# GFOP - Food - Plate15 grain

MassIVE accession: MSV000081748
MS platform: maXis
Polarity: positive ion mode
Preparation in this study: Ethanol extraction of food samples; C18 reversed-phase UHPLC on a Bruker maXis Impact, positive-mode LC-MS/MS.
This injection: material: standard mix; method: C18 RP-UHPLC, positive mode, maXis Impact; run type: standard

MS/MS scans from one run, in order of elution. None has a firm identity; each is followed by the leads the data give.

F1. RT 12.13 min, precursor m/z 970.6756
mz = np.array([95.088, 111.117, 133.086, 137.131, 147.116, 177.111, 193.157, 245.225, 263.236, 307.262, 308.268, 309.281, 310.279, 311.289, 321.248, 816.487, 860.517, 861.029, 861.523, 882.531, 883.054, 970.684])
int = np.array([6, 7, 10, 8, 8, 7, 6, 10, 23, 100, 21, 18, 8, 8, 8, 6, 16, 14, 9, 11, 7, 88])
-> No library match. Formula: undetermined. By mass alone: 111.117 C8H15+.

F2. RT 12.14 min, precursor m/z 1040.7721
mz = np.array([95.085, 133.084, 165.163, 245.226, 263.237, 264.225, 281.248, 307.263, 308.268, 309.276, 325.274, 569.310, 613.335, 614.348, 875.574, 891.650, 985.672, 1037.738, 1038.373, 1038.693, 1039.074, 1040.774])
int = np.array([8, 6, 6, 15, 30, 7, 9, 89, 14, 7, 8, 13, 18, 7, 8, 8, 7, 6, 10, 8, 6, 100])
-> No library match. Formula: undetermined. By mass alone: 165.163 C12H21+, 95.085 C7H11+.

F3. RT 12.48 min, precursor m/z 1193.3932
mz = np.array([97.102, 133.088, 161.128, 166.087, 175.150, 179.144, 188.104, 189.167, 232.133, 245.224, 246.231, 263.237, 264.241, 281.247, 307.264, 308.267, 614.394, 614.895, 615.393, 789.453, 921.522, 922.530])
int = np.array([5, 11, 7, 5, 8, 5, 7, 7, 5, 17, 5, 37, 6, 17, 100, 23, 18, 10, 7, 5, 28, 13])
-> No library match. Formula: undetermined. By mass alone: 97.102 C7H13+.

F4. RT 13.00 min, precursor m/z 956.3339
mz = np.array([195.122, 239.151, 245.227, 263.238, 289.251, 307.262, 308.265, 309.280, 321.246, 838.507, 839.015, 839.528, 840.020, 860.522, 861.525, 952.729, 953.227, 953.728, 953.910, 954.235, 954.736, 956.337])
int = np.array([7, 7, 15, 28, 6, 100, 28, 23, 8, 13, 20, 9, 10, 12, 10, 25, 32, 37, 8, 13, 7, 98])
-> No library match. Formula: undetermined.

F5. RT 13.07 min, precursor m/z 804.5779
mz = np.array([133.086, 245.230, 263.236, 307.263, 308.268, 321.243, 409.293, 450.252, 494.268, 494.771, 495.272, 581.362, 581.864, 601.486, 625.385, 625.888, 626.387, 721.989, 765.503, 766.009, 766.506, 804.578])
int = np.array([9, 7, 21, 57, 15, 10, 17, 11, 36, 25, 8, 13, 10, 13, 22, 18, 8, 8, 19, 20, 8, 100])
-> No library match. Formula: undetermined.
